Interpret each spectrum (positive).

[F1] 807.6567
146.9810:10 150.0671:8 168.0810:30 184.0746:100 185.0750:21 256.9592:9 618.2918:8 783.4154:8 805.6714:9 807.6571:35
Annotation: The ion is C44H92N2O8P+. Likely class: Glycerophospholipids. Confidence 0.94. RT = 854 s.
Peak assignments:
- 807.6571 C44H92N2O8P+ (precursor)
- 168.0810 C12H10N+

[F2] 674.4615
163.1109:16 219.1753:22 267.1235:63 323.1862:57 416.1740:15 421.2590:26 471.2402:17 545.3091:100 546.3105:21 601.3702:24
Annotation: [M+NH4]+ of C39H60O8; best candidate, uncertain: CC(C)(C)c1cc(CCC(=O)OCC(CO)(CO)COC(=O)CCc2cc(C(C)(C)C)c(O)c(C(C)(C)C)c2)cc(C(C)(C)C)c1O. Likely class: Benzene and substituted derivatives. Confidence 0.70. RT = 552 s.
Peak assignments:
- 601.3702 C35H53O8+ loss of C4H11N
- 545.3091 C31H45O8+
- 421.2590 C24H37O6+
- 323.1862 C18H27O5+
- 267.1235 C14H19O5+
- 219.1753 C15H23O+
- 163.1109 C11H15O+
Ranked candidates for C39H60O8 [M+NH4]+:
- CC(C)(C)c1cc(CCC(=O)OCC(CO)(CO)COC(=O)CCc2cc(C(C)(C)C)c(O)c(C(C)(C)C)c2)cc(C(C)(C)C)c1O: 0.70
- other: 0.30

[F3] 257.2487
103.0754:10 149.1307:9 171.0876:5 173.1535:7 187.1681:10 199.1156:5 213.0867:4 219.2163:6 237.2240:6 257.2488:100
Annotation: Ion C16H33O2+, likely [M+H]+ of C16H32O2; structure open. RT = 577 s

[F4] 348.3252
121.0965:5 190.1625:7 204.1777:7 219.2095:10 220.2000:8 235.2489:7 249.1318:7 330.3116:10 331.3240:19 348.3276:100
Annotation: Best ion formula, uncertain: C23H42NO+. RT = 668 s

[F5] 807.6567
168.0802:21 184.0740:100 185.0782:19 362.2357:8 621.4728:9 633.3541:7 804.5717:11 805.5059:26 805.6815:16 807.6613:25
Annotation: Best ion formula, uncertain: C44H92N2O8P+. Likely class: Glycerophospholipids. Confidence 0.65. RT = 641 s.
Peak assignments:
- 807.6613 C44H92N2O8P+ (precursor)
- 184.0740 C5H15NO4P+
- 168.0802 C12H10N+

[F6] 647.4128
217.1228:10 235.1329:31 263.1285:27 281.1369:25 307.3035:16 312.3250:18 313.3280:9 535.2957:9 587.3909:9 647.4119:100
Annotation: Neutral losses: C2H4O2 to 587.3909. RT = 637 s

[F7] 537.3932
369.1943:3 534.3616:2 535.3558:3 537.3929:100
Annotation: Best ion formula, uncertain: C35H53O4+. RT = 758 s

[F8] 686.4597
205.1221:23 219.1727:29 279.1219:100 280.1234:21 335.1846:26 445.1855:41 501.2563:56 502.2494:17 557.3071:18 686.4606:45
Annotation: Best ion formula, uncertain: C40H64NO8+. Confidence 0.61. RT = 597 s.
Peak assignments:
- 686.4606 C40H64NO8+ (precursor)
- 445.1855 C24H29O8+
- 335.1846 C19H27O5+
- 279.1219 C15H19O5+
- 205.1221 C13H17O2+
Ranked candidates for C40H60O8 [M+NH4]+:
- CC(C)(C)c1cc(CCC(=O)OCC2(COC(=O)CCc3cc(C(C)(C)C)c(O)c(C(C)(C)C)c3)COCOC2)cc(C(C)(C)C)c1O (in silico): 0.20
- other: 0.80

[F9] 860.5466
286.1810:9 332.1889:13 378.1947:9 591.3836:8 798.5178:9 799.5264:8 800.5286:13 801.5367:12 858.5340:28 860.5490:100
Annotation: Neutral losses: C2H4O2 to 800.5286. RT = 643 s

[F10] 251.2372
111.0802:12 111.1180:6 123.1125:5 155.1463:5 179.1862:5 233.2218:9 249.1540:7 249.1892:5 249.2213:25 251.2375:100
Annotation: Best ion formula, uncertain: C17H31O+. RT = 585 s

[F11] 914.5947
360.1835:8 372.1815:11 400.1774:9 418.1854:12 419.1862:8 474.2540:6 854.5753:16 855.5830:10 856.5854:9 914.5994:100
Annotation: Neutral losses: C2H4O2 to 854.5753. RT = 686 s

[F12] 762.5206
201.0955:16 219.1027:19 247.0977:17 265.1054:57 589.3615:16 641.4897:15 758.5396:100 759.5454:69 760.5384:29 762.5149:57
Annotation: Not annotated. RT = 710 s

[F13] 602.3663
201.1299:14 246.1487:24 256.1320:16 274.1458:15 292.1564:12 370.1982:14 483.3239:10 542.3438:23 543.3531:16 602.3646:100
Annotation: Neutral losses: C2H4O2 to 542.3438. RT = 571 s

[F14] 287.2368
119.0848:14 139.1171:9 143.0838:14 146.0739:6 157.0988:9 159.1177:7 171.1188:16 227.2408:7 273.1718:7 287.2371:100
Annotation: The ion is C20H31O+. RT = 600 s

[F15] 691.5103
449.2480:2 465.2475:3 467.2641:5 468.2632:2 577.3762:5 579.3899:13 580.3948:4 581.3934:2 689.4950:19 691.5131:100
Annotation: Tentative formulas, best first: C39H72NaO8+ (68% of fragment height). RT = 739 s

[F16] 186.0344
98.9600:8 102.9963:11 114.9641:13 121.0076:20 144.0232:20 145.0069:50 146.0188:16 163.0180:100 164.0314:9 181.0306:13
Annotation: Neutral losses: C2H2O to 144.0232. RT = 869 s

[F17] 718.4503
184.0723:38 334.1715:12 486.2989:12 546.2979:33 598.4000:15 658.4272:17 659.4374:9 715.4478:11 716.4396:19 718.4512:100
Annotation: Neutral losses: C2H4O2 to 658.4272. RT = 579 s

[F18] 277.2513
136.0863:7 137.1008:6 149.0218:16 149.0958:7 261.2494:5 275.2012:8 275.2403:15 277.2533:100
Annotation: Best ion formula, uncertain: C17H34NaO+. Another ion of the same compound would help confirm this. RT = 624 s

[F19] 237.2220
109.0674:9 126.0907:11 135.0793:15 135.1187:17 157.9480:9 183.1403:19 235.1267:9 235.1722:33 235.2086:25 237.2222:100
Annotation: Best ion formula, uncertain: C16H29O+. This scan alone may not settle the call. RT = 601 s

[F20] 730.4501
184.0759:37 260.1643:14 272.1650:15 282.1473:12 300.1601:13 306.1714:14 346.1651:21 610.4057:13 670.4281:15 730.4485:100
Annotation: Neutral losses: C2H4O2 to 670.4281. Tentative formulas, best first: C39H65NNaO10+ (92% of fragment height). RT = 611 s

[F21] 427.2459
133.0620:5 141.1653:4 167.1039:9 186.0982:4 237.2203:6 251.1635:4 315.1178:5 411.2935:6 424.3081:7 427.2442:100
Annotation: Best ion formula, uncertain: C24H36NaO5+. Confidence 0.73. RT = 539 s.
Peak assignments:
- 427.2442 C24H36NaO5+ (precursor)
- 167.1039 C8H16NaO2+
- 141.1653 C10H21+
- 133.0620 C7H10NaO+

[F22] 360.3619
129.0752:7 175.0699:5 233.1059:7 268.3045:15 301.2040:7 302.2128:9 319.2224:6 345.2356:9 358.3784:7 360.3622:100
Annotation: Best ion formula, uncertain: C25H46N+. RT = 516 s

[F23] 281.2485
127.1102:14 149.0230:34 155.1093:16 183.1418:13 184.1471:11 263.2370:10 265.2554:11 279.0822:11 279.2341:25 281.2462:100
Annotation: Ion C18H33O2+, likely [M+H]+ of C18H32O2; structure open. RT = 560 s

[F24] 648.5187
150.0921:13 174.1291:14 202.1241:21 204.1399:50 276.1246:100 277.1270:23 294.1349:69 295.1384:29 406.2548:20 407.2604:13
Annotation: Low-mass fragments fit 174.1291 C12H16N+. RT = 717 s

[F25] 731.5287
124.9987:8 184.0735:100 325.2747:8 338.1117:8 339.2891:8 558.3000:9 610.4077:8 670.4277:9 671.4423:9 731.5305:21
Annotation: Best ion formula, uncertain: C39H76N2O8P+. RT = 591 s.
Peak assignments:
- 731.5305 C39H76N2O8P+ (precursor)
- 339.2891 C21H39O3+
- 184.0735 C5H15NO4P+
- 124.9987 C4HN2O3+

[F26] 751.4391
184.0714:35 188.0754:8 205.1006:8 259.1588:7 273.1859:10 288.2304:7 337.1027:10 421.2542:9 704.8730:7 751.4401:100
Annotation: No confident match or formula. RT = 549 s

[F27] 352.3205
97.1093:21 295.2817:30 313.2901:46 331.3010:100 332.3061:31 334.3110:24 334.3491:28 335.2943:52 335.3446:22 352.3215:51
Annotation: Best ion formula, uncertain: C22H42NO2+. Some main peaks are unassigned, so the spectrum may be mixed. RT = 533 s

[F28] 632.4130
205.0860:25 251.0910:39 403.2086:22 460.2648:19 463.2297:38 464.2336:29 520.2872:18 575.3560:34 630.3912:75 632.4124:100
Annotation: Not annotated. RT = 577 s

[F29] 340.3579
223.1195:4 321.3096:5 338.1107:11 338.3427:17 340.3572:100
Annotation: Best ion formula, uncertain: C22H46NO+. RT = 684 s

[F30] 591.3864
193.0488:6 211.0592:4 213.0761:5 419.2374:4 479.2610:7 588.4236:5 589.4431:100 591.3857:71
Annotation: Best ion formula, uncertain: C32H56NaO8+. RT = 649 s

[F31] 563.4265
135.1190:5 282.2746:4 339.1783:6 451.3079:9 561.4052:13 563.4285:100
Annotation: Best ion formula, uncertain: C32H60NaO6+. RT = 708 s

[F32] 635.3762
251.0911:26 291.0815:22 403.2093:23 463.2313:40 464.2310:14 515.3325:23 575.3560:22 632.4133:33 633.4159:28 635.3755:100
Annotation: Ion C33H56NaO10+, likely [M+Na]+ of C33H56O10; structure open. Confidence 0.78. RT = 578 s.
Peak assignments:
- 635.3755 C33H56NaO10+ (precursor)
- 575.3560 C31H52NaO8+ loss of C2H4O2
- 515.3325 C29H48NaO6+
- 463.2313 C23H36NaO8+
- 403.2093 C21H32NaO6+

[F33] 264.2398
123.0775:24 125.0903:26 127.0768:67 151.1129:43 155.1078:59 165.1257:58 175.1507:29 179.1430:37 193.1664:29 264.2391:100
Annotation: Not annotated. RT = 555 s

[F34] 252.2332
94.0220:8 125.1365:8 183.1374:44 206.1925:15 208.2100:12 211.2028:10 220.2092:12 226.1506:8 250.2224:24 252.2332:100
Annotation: Neutral losses: C2H6O to 206.1925. RT = 529 s

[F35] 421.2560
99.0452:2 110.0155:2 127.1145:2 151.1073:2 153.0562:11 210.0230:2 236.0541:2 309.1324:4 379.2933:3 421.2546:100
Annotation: Low-mass fragments fit 151.1073 C5H15N2O3+, 99.0452 C5H7O2+. RT = 549 s

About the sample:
Source: Tunicata
Instrument: Bruker Maxis qTOF
Preparation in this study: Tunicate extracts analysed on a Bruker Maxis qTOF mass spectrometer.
Sample metadata: method: Bruker Maxis qTOF; material: tunicate extract; setting: South Africa marine collection
Data set: South African Tunicate Collection
Tags: Tunicates
Accession: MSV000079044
